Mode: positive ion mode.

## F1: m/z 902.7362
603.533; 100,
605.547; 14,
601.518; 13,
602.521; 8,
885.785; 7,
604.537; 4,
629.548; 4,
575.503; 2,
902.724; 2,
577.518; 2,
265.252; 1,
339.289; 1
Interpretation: C55H100NO8+; most likely C55H96O8 as [M+NH4]+. No structure assigned. RT = 15.0 min.
Assigned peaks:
  m/z 601.518 C39H69O4+
  m/z 603.533 C39H71O4+
  m/z 605.547 C39H73O4+

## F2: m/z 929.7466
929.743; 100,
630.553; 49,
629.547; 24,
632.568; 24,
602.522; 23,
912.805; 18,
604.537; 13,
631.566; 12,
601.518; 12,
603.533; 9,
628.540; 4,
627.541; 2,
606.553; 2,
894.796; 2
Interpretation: Best ion formula, uncertain: C59H102NaO6+. RT = 15.4 min.
Assigned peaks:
  m/z 627.541 C41H71O4+

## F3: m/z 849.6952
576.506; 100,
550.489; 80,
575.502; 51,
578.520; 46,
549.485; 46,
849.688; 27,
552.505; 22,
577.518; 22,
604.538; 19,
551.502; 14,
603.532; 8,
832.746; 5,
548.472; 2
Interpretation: Best ion formula, uncertain: C53H94NaO6+. RT = 15.7 min

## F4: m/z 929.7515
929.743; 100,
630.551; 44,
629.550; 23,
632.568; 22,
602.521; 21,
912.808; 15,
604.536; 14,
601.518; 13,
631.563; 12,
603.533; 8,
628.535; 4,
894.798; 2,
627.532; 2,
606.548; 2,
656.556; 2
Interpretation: Best ion formula, uncertain: C59H102NaO6+. RT = 15.9 min

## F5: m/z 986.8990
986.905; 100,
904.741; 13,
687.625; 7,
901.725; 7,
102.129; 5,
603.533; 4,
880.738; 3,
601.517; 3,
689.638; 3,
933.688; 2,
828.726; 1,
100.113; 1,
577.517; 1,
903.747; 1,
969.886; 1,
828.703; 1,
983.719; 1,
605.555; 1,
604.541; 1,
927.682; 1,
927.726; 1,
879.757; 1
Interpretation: Fragments with one fitting formula: 102.129 C6H16N+, 100.113 C6H14N+. RT = 16.3 min

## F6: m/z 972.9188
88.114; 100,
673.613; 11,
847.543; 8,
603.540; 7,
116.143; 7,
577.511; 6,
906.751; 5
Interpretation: Fragments with one fitting formula: 116.143 C7H18N+, 88.114 C5H14N+. RT = 16.5 min

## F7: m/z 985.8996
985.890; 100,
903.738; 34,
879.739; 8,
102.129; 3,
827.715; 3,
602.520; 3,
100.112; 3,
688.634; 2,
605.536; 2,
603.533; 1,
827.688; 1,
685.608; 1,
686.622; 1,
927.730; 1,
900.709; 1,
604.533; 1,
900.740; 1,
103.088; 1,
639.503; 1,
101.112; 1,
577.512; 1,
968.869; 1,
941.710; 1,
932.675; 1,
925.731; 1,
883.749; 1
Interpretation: Fragments with one fitting formula: 102.129 C6H16N+, 100.112 C6H14N+. RT = 16.6 min

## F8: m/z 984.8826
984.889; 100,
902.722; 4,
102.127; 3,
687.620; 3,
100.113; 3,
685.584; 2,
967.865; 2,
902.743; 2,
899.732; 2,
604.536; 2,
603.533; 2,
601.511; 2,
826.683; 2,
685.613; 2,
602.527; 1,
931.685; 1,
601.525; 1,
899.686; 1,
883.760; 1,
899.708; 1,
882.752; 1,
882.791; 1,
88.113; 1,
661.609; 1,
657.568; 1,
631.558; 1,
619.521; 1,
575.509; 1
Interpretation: Fragments with one fitting formula: 102.127 C6H16N+, 100.113 C6H14N+, 88.113 C5H14N+. RT = 17.2 min

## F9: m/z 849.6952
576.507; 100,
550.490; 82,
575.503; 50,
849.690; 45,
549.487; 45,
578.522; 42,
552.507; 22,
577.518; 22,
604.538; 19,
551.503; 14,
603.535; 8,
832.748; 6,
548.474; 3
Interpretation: Best ion formula, uncertain: C53H94NaO6+. RT = 17.6 min

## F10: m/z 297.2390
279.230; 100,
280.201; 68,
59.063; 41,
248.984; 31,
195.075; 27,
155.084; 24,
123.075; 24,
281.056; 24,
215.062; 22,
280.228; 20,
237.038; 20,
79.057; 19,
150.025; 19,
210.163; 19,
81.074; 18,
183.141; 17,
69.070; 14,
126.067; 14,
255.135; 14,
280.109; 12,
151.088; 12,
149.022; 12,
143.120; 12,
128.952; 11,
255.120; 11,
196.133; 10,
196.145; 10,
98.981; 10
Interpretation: Mass differences fit H2O to 279.230. Fragments with one fitting formula: 69.070 C5H9+. RT = 17.8 min

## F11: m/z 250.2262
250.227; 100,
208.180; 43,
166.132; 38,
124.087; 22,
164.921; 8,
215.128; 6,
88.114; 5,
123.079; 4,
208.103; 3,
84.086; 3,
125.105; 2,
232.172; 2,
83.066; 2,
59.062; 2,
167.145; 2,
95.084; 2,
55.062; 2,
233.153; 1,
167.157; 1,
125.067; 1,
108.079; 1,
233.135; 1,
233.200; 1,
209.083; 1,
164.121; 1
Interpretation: C15H28N3+; most likely C15H27N3 as [M+H]+. No structure assigned. A better scan would help confirm this. RT = 17.8 min.
Assigned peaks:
  m/z 59.062 C2H7N2+
  m/z 124.087 C6H10N3+
  m/z 208.180 C12H22N3+ loss of C3H6
  m/z 250.227 precursor

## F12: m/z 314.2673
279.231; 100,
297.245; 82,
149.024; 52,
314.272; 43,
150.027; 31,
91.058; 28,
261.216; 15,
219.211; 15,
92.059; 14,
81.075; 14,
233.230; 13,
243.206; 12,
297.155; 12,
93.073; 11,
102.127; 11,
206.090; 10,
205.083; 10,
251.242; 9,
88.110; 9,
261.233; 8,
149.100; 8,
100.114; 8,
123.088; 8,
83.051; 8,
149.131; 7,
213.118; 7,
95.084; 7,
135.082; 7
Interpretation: Best ion formula, uncertain: C18H36NO3+. A better scan would help confirm this. RT = 17.8 min

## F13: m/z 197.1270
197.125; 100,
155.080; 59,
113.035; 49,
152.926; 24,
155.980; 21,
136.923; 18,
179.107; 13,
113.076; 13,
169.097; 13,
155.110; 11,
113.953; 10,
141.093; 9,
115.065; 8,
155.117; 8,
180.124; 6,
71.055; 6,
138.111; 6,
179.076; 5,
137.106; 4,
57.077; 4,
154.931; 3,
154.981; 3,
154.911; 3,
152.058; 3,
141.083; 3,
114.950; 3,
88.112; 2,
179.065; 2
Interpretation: Mass differences fit C2H4 to 169.097, C2H2O to 155.117, C3H6 to 155.080. RT = 18.0 min

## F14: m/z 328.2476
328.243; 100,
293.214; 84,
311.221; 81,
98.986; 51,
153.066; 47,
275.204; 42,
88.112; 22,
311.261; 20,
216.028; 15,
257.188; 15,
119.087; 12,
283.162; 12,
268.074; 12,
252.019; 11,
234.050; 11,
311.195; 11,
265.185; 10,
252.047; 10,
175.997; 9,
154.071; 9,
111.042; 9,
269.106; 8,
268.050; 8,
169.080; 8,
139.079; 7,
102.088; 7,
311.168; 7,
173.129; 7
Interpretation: Best ion formula, uncertain: C18H34NO4+. RT = 18.1 min

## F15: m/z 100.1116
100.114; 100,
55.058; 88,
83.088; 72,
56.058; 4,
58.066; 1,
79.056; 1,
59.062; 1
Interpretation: Composition C6H14N+; not identified further. A better scan would help confirm this. RT = 18.2 min

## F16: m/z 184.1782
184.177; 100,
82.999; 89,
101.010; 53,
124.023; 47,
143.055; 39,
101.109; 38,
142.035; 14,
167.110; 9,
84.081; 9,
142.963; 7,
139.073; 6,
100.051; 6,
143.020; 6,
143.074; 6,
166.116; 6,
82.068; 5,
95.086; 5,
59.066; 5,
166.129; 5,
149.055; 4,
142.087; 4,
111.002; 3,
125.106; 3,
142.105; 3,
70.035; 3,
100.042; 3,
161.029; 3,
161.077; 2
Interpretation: Not annotated. RT = 18.3 min

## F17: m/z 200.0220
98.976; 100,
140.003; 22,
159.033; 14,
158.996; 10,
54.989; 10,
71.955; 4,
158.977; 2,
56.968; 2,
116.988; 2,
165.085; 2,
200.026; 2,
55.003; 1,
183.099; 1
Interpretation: Probably not a sample metabolite as such: calcium adduct ion, CaC6H10NO4+. RT = 18.4 min

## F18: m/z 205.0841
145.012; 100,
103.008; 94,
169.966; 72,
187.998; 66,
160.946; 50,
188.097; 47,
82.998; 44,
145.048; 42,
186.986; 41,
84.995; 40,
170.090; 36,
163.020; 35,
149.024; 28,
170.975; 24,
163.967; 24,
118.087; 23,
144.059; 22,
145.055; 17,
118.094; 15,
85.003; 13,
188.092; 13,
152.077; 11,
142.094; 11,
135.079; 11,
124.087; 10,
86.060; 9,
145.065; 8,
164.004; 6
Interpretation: Fragments with one fitting formula: 118.087 C5H12NO2+, 86.060 C4H8NO+. RT = 18.5 min

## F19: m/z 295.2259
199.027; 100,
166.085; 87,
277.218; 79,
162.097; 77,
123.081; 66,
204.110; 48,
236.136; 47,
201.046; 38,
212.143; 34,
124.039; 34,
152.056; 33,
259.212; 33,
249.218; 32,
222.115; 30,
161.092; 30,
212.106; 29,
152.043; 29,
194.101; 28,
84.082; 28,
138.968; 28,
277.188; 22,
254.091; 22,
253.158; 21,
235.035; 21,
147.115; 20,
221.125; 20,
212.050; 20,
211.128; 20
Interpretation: Fragments with one fitting formula: 84.082 C5H10N+. RT = 18.6 min

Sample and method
Species: Homo sapiens
Method: positive ion mode
Material: white adipose tissue
Dose: 1 uM
Time: 7 days
Study: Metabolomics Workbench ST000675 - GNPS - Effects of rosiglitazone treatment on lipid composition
